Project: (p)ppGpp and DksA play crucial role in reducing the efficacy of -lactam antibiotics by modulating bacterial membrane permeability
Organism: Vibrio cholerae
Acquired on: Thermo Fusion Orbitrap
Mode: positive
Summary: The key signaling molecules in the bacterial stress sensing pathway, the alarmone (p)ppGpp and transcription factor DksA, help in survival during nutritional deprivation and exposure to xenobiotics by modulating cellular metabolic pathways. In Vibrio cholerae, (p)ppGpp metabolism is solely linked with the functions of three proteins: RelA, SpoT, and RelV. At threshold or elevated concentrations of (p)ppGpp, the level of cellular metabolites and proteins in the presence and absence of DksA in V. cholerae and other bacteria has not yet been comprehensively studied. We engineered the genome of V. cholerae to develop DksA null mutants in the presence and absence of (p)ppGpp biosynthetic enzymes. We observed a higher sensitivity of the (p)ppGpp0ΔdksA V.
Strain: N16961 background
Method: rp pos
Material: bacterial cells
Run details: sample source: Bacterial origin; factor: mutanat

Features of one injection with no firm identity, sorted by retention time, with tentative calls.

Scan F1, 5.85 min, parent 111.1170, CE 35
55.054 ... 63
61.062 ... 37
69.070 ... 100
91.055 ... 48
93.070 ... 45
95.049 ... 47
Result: Ion formula C8H15+; adduct and structure open.

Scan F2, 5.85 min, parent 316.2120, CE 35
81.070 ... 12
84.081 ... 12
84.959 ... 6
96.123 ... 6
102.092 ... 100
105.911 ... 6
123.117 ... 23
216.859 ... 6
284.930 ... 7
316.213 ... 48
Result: Ion C16H30NO5+, likely [M+H]+ of C16H29NO5; structure open. A better scan would help confirm this.
Ranked candidates for C16H29NO5 [M+H]+: COC(=O)CCC(=O)OCCN1C(C)(C)CC(O)CC1(C)C: 9% | CC1(C)CC(OC(=O)CCCC(=O)O)CC(C)(C)N1CCO (in silico): 3% | not listed: 88%

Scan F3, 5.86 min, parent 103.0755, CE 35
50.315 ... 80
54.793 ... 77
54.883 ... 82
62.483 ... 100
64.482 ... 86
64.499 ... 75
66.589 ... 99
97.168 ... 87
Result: Best ion formula, uncertain: C5H11O2+. A better scan would help confirm this. Some main peaks are unassigned, so the spectrum may be mixed. The spectrum may be mixed.

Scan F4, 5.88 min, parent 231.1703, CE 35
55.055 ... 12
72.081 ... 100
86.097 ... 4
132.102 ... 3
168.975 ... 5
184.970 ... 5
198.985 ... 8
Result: Best ion formula, uncertain: C11H23N2O3+. Class: Carboxylic acids and derivatives. A better scan would help confirm this.
Ranked candidates for C11H22N2O3 [M+H]+: ValylIsoleucine, CCC(C)C(NC(=O)C(N)C(C)C)C(=O)O: 9% | Valylleucine, CC(C)CC(NC(=O)C(N)C(C)C)C(=O)O: 3% | not listed: 88%

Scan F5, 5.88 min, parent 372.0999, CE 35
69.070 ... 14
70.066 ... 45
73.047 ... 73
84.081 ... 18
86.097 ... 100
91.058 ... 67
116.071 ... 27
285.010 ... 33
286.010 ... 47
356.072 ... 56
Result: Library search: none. Formula: undetermined. Low-mass fragments fit 116.071 C5H10NO2+, 86.097 C5H12N+, 84.081 C5H10N+, 70.066 C4H8N+, 69.070 C5H9+. Often a marker: 86.097 (leucine or isoleucine immonium), 84.081 (lysine or pipecolate immonium), 70.066 (proline immonium); isomers are possible. The spectrum may be mixed.

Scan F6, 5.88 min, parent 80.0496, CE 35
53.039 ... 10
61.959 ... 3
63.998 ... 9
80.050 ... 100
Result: Ion formula C5H6N+; adduct and structure open.

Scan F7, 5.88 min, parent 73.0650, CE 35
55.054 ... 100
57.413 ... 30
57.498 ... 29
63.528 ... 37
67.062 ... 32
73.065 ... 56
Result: Best ion formula, uncertain: C4H9O+.

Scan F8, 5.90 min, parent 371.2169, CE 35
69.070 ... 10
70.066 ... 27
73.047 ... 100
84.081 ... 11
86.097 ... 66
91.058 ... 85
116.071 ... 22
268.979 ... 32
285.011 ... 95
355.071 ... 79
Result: Reads as multiply charged ion. This ion alone may not settle the call. The spectrum may be mixed.

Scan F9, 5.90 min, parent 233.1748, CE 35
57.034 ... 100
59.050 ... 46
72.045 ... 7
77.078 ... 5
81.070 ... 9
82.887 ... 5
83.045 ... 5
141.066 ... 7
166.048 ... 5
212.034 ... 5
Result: Best ion formula, uncertain: C12H25O4+. A better scan would help confirm this.

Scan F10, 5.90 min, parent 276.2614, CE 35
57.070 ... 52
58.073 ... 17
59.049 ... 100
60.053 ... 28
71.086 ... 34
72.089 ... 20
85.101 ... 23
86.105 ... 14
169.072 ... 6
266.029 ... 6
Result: Ion C16H35O3+, likely [M+H]+ of C16H34O3; structure open. The selected precursor is its M+1 isotope peak.

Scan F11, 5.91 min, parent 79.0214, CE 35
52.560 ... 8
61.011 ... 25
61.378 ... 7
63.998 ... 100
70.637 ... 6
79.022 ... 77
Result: [M+H]+ of C2H6OS: Dimethyl sulfoxide, C[S+](C)[O-].
Ranked candidates for C2H6OS [M+H]+: Dimethyl sulfoxide, C[S+](C)[O-]: 90% | not listed: 10%

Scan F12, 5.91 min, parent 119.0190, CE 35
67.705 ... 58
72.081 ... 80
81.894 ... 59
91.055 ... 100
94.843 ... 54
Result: Reads as magnesium adduct ion (MgC2H7O4+). A better scan would help confirm this.

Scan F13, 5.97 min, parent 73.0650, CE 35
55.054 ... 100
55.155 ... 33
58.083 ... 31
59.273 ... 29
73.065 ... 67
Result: Ion formula C4H9O+; adduct and structure open.
Ranked candidates for C4H8O [M+H]+: 2-methylpropanal, CC(C)C=O: 14% | Butanone, CCC(C)=O: 7% | Butanal, CCCC=O: 4% | not listed: 75%

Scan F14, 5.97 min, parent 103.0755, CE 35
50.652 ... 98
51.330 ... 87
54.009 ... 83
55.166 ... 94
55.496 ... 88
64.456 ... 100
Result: Best ion formula, uncertain: C5H11O2+. A better scan would help confirm this. Some main peaks are unassigned, so the spectrum may be mixed.

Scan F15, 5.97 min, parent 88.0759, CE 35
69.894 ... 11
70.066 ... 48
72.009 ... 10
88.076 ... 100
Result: Ion C4H10NO+, likely [M+H]+ of C4H9NO; structure open.
Ranked candidates for C4H9NO [M+H]+: 2-(1-Aziridinyl)ethanol, OCCN1CC1: 33% | 3-aminobut-3-en-2-ol, C=C(N)C(C)O: 6% | (1-methylaziridin-2-yl)methanol, CN1CC1CO: 5% | not listed: 56%
